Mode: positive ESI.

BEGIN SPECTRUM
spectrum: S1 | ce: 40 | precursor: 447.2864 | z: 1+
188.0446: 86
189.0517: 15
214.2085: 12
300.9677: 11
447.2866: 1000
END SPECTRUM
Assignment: Ion C28H40NaO3+, likely [M+Na]+ of C28H40O3; structure open. Likely class: Prenol lipids. Another ion of the same compound would help confirm this. It comes off at 10.4 min.
Fragment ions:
447.2866 = precursor
188.0446 = C9H9NaO3+•

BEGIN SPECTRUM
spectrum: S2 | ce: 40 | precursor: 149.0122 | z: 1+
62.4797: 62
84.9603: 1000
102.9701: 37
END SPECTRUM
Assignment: Reads as calcium adduct ion (CaC3H9O4+). It comes off at 10.4 min.

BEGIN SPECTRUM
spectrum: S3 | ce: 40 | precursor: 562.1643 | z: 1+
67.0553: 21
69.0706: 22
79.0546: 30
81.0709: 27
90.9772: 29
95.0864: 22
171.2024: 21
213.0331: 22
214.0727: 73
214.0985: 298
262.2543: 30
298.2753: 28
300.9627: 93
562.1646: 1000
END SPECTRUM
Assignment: Ranked ion formulas (unconfirmed): C19H37N3O10PS2+ (score 0.26, explains 83%). Fragments with one fitting formula: 95.0864 C7H11+, 79.0546 C6H7+, 69.0706 C5H9+. It comes off at 10.4 min.

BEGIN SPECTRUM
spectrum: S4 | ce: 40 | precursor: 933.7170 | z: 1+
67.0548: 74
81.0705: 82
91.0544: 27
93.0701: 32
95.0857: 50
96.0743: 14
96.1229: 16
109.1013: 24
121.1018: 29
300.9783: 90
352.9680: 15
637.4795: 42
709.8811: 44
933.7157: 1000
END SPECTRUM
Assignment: Ion formula probably C57H98NaO8+. Another ion of the same compound would help confirm this. It comes off at 10.4 min.
Fragment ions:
933.7157 = precursor
637.4795 = C39H66NaO5+
121.1018 = C9H13+
109.1013 = C8H13+
95.0857 = C7H11+
93.0701 = C7H9+
91.0544 = C7H7+
81.0705 = C6H9+
67.0548 = C5H7+

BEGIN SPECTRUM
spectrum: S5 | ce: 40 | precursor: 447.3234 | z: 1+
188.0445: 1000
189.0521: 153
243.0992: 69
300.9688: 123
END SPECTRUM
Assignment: Ion formula probably C29H44NaO2+. Another ion of the same compound would help confirm this. The spectrum may be mixed. It comes off at 10.4 min.

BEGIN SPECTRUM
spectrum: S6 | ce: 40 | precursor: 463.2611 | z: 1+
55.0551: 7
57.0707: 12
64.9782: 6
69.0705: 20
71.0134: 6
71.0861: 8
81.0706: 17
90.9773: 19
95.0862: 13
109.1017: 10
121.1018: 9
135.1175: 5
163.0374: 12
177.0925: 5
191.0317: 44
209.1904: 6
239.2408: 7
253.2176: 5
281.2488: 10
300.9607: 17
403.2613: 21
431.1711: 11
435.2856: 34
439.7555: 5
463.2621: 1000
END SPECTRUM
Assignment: Composition C28H40KO3+; not identified further. Another ion of the same compound would help confirm this. The spectrum may be mixed. It comes off at 10.4 min.

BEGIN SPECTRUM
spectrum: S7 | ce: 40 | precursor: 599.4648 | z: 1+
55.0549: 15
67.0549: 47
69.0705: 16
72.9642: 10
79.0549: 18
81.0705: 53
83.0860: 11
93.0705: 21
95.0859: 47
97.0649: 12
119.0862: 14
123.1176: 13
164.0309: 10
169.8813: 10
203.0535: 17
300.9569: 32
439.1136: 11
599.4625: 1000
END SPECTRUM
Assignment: Ranked ion formulas (unconfirmed): C38H63O5+ (score 0.21, explains 70%). Fragments with one fitting formula: 123.1176 C9H15+, 119.0862 C9H11+, 97.0649 C6H9O+, 95.0859 C7H11+, 93.0705 C7H9+, 83.0860 C6H11+, 81.0705 C6H9+, 79.0549 C6H7+, 69.0705 C5H9+, 67.0549 C5H7+, 55.0549 C4H7+. It comes off at 10.4 min.

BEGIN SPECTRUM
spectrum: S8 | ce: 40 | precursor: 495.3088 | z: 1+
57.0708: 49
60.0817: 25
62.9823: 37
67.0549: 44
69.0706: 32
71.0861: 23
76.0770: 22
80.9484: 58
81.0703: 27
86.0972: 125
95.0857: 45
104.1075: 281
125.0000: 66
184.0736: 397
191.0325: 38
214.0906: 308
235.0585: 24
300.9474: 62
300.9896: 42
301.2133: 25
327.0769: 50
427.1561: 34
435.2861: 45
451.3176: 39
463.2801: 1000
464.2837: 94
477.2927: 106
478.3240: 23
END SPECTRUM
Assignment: Fragments with one fitting formula: 104.1075 C5H14NO+, 86.0972 C5H12N+. Commonly read as 104.1075 (choline), though other structures fit. It comes off at 10.4 min.

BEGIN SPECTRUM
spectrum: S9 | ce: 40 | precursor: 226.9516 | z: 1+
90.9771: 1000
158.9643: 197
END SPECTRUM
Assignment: Reads as salt cluster ion (C3HO4F3Na3+). It comes off at 10.4 min.

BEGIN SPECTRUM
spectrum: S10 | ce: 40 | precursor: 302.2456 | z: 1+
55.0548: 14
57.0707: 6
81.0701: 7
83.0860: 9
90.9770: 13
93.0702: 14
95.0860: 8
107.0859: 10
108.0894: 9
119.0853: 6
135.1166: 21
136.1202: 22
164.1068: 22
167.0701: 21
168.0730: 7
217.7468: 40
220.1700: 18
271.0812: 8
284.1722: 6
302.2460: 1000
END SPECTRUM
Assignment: Composition C18H33NNaO+; not identified further. Another ion of the same compound would help confirm this. The spectrum may be mixed. It comes off at 10.4 min.

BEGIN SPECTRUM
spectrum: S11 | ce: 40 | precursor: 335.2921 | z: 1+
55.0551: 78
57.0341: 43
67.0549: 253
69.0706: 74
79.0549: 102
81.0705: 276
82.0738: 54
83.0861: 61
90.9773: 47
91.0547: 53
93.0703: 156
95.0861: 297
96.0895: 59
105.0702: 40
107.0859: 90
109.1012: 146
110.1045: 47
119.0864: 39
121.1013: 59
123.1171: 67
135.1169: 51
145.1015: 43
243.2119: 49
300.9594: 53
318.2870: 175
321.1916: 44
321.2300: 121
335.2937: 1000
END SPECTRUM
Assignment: Fragments with one fitting formula: 135.1169 C10H15+, 123.1171 C9H15+, 121.1013 C9H13+, 119.0864 C9H11+, 109.1012 C8H13+, 107.0859 C8H11+, 105.0702 C8H9+, 95.0861 C7H11+, 93.0703 C7H9+, 91.0547 C7H7+, 83.0861 C6H11+, 81.0705 C6H9+, 79.0549 C6H7+, 69.0706 C5H9+, 67.0549 C5H7+, 57.0341 C3H5O+, 55.0551 C4H7+. Commonly read as 91.0547 (benzyl or tropylium), though other structures fit. It comes off at 10.4 min.

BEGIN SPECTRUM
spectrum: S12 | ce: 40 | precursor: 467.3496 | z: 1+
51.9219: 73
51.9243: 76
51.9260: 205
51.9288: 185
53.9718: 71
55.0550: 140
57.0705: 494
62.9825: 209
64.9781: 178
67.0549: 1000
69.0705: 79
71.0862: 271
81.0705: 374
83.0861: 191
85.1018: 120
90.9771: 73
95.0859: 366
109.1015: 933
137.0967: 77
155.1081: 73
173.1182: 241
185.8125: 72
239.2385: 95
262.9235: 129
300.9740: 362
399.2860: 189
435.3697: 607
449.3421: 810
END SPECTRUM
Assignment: Ranked ion formulas (unconfirmed): C24H52O6P+ (score 0.67, explains 72%); C29H48NaO3+ (score 0.09, explains 65%). Top candidate: [M+H]+ of C24H51O6P. Under C24H52O6P+: peaks explained: 449.3421 C24H50O5P+, 239.2385 C16H31O+, 173.1182 C9H17O3+, 155.1081 C9H15O2+, 137.0967 C9H13O+, 109.1015 C8H13+, 95.0859 C7H11+, 85.1018 C6H13+, 83.0861 C6H11+, 81.0705 C6H9+, 71.0862 C5H11+, 69.0705 C5H9+, 67.0549 C5H7+, 57.0705 C4H9+, 55.0550 C4H7+. It comes off at 10.4 min.

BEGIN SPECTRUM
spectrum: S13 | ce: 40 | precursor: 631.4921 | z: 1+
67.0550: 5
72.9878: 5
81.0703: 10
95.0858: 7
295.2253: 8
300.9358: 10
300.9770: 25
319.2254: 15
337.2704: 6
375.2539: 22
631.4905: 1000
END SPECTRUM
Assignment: Composition C37H68NaO6+; not identified further. A better scan would help confirm this. It comes off at 10.4 min.

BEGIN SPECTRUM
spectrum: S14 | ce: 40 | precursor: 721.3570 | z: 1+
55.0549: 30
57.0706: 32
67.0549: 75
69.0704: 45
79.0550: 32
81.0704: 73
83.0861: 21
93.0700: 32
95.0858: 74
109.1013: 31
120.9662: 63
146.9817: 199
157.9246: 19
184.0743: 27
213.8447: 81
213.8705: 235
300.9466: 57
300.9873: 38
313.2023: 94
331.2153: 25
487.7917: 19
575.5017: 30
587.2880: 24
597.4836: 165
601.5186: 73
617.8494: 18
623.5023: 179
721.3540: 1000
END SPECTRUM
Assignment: Ion C39H54NaO11+, likely [M+Na]+ of C39H54O11; structure open. It comes off at 10.4 min.

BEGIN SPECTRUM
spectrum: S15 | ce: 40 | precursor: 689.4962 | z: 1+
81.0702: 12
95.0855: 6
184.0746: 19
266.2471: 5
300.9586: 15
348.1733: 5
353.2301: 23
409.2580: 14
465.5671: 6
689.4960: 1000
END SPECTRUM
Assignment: Fragments with one fitting formula: 95.0855 C7H11+, 81.0702 C6H9+. It comes off at 10.4 min.

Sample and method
Organism: Triticum aestivum
MS platform: Thermo Q Exactive HF-X Orbitrap
Strain: Zhengmai 7698
Extract: 80% methanol
Material: grain
Method: positive polarity, C18
Sample: cultivar: ZM7698; chromatography: Reversed phase; Thermo Hypersil GOLD C18 (100 x 2.1mm, 1.9um)
Study: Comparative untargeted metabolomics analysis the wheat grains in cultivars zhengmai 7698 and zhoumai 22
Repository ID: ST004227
